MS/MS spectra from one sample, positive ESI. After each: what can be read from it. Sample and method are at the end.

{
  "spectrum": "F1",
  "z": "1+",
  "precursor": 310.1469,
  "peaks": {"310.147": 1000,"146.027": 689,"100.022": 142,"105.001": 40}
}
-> Tentative composition C16H24NO3S+. A better scan would help confirm this. (p = 0.76). Retention time: 120 s.

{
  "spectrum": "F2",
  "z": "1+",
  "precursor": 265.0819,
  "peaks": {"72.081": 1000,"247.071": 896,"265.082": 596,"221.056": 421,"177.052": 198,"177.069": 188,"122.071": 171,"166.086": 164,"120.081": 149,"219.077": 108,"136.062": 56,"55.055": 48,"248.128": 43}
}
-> Precursor loses H2O to 247.071, CH2O2 to 219.077. Main product ions: 247.071 C12H11N2O4+, 221.056 C10H9N2O4+, 166.086 C9H12NO2+, 120.081 C8H10N+. Tentative composition C12H13N2O5+. (p = 0.64). Retention time: 120 s.

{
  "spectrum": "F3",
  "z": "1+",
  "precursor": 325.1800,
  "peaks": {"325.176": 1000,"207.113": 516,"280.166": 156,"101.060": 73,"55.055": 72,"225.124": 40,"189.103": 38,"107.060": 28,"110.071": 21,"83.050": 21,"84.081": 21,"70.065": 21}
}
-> By mass alone: 107.060 C6H7N2+, 101.060 C5H9O2+, 55.055 C4H7+. Retention time: 119 s.

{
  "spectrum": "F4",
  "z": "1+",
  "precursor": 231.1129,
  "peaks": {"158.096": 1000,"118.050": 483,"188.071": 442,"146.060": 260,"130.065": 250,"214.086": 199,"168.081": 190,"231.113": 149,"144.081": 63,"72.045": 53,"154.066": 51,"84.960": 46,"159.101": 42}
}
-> Precursor loses NH3 to 214.086. Fragment formulas: 214.086 C13H12NO2+, 188.071 C11H10NO2+, 168.081 C12H10N+, 158.096 C11H12N+, 146.060 C9H8NO+, 130.065 C9H8N+. Likely Tetrahydroharman-3-carboxylic acid, CC1NC(C(=O)O)Cc2c1[nH]c1ccccc21 (C13H14N2O2, [M+H]+). (p = 0.86). Retention time: 118 s.
Structure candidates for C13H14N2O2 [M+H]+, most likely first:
  Tetrahydroharman-3-carboxylic acid, CC1NC(C(=O)O)Cc2c1[nH]c1ccccc21: 0.86
  something else: 0.14

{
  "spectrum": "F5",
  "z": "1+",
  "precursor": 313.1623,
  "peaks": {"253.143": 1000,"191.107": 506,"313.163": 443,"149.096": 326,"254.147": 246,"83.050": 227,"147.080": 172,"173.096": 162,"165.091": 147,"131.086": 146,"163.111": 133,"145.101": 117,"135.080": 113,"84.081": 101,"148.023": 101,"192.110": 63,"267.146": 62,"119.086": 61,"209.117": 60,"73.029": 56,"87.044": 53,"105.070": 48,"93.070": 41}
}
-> By mass alone: 149.096 C10H13O+, 131.086 C10H11+, 83.050 C5H7O+. Retention time: 123 s.

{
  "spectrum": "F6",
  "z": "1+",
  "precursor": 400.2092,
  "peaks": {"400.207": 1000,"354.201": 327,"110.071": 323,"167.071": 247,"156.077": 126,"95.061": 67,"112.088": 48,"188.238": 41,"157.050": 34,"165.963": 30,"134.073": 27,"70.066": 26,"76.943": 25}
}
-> Tentative composition C18H30N3O7+. A better scan would help confirm this. (p = 0.70). Retention time: 119 s.
Structure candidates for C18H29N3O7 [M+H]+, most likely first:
  O=C(CCCCCCCC(=O)OCC(O)CO)NC(Cc1cnc[nH]1)C(=O)O (in silico): 0.08
  CCC(CO)(CO)COC(=O)CCCCC(=O)NC(Cc1cnc[nH]1)C(=O)O (in silico): 0.03
  something else: 0.89

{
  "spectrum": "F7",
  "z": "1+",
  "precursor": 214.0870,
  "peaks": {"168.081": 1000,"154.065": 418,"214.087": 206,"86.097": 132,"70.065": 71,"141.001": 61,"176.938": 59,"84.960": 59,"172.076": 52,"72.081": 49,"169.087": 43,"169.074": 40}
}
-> Precursor loses CH2O2 to 168.081, C2H4O2 to 154.065. Assigned ions: 172.076 C11H10NO+, 168.081 C12H10N+, 154.065 C11H8N+. C13H12NO2+; most likely C13H11NO2 as [M+H]+. No structure assigned. (p = 0.73). Retention time: 117 s.

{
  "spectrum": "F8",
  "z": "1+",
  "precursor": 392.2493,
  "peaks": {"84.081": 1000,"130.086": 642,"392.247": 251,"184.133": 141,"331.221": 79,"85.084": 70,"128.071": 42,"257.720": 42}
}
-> By mass alone: 130.086 C6H12NO2+, 84.081 C5H10N+. Commonly read as 84.081 (lysine or pipecolate immonium), though other structures fit. Retention time: 117 s.

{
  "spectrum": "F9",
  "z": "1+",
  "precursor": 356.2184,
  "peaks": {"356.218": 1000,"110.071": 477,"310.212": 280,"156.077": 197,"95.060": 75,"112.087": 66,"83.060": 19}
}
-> Peaks explained: 310.212 C16H28N3O3+, 156.077 C6H10N3O2+, 110.071 C5H8N3+. C17H30N3O5+; most likely C17H29N3O5 as [M+H]+. No structure assigned. Likely class: Carboxylic acids and derivatives. (p = 0.86). Retention time: 120 s.

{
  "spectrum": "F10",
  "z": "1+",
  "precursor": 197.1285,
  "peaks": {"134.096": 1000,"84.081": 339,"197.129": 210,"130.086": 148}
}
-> Likely alpha-Amino-1H-pyrrole-1-hexanoic acid, NC(CCCCn1cccc1)C(=O)O (C10H16N2O2, [M+H]+). Likely class: Carboxylic acids and derivatives. (p = 0.72). Retention time: 118 s.
Structure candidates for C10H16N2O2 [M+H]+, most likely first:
  alpha-Amino-1H-pyrrole-1-hexanoic acid, NC(CCCCn1cccc1)C(=O)O: 0.72
  something else: 0.28

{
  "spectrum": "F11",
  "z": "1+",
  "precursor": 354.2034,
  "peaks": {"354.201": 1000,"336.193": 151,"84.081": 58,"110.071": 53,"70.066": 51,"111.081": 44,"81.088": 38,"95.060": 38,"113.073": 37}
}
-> Precursor loses H2O to 336.193. Tentative composition C17H28N3O5+. A better scan would help confirm this. (p = 0.65). Retention time: 127 s.
Structure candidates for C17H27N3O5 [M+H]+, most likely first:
  O=C(O)CCCCCCCCCC(=O)NC(Cc1cnc[nH]1)C(=O)O (in silico): 0.07
  CCCCCC1OC(O)CC1n1cnc(CC(NC(C)=O)C(=O)O)c1: 0.06
  something else: 0.87

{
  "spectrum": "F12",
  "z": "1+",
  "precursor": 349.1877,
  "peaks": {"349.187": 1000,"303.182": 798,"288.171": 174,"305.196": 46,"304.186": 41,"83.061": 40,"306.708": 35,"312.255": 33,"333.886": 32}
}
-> Precursor loses CH2O2 to 303.182. Candidate ion formulas, none certain: C17H25N4O4+, score 0.20. Retention time: 126 s.

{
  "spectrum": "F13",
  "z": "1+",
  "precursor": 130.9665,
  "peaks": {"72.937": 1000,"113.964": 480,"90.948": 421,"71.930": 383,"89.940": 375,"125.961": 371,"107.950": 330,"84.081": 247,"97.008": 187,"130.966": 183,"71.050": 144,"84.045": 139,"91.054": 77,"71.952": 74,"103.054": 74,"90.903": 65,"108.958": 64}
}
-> Likely inorganic or metal-containing ion. (p = 0.80). Retention time: 125 s.

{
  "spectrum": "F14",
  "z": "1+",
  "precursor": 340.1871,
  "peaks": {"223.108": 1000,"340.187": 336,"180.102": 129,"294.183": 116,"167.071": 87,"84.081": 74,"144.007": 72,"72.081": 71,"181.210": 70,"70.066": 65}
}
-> Precursor loses CH2O2 to 294.183. Assigned ions: 223.108 C11H15N2O3+, 180.102 C10H14NO2+. Tentative composition C16H26N3O5+. (p = 0.70). Retention time: 122 s.

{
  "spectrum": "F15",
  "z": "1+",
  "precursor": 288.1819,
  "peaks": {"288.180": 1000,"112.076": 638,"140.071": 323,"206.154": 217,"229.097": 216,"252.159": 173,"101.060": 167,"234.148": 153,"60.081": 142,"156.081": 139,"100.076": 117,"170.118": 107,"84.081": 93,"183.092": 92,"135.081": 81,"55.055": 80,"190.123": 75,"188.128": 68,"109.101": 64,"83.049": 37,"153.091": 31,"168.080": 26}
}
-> Tentative composition C14H26NO5+. A better scan would help confirm this. (p = 0.74). Retention time: 124 s.

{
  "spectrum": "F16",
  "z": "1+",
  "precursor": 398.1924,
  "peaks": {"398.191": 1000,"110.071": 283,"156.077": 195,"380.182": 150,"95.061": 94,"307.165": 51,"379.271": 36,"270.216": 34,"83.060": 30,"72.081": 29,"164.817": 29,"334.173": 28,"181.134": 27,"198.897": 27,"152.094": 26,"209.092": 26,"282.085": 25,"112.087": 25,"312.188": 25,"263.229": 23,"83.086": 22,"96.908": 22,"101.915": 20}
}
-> Precursor loses H2O to 380.182. C18H28N3O7+; most likely C18H27N3O7 as [M+H]+. No structure assigned. A better scan would help confirm this. (p = 0.87). Retention time: 121 s.

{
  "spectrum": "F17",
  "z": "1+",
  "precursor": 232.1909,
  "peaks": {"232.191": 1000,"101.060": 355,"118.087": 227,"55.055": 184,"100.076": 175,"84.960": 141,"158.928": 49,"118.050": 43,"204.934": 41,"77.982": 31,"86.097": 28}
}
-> Main product ions: 118.087 C5H12NO2+, 118.050 C4H8NO3+, 101.060 C5H9O2+, 100.076 C5H10NO+, 86.097 C5H12N+, 55.055 C4H7+. Tentative composition C12H26NO3+. (p = 0.58). Retention time: 125 s.

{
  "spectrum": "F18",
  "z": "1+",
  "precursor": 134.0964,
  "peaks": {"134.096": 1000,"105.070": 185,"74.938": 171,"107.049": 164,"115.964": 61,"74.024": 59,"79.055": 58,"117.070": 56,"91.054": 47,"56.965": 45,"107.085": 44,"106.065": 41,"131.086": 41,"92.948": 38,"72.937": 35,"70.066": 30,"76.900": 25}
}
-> Precursor loses NH3 to 117.070, HCN to 107.085, C2H4 to 106.065. Main product ions: 117.070 C9H9+, 107.085 C8H11+, 106.065 C7H8N+, 105.070 C8H9+, 91.054 C7H7+, 79.055 C6H7+. Ion formula C9H12N+; adduct and structure open. May be an in-source fragment. Retention time: 117 s.

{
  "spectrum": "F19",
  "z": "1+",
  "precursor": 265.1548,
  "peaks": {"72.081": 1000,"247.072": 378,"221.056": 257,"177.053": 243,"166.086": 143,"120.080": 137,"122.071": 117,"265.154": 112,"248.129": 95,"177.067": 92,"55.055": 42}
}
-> Assigned ions: 248.129 C14H18NO3+, 166.086 C9H12NO2+, 120.080 C8H10N+, 72.081 C4H10N+. Tentatively Valylphenylalanine, CC(C)C(N)C(=O)NC(Cc1ccccc1)C(=O)O or a related isomer (C14H20N2O3, [M+H]+). Likely class: Carboxylic acids and derivatives. (p = 0.50). Retention time: 119 s.
Structure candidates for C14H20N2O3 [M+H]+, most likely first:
  Valylphenylalanine, CC(C)C(N)C(=O)NC(Cc1ccccc1)C(=O)O: 0.50
  something else: 0.50

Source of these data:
Organism: Mus musculus
Mass spectrometer: Q Exactive
Treatment: BBS (control)
Extract: methanol-water (1:1)
Method: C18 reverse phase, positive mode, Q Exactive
Latitude and longitude as deposited: 42.06 N, 87.67 W
Sleep: ad libitum
Strain: C57BL/6N
Time: surgery
Material: stool
Data set: ONR Primary - Stool
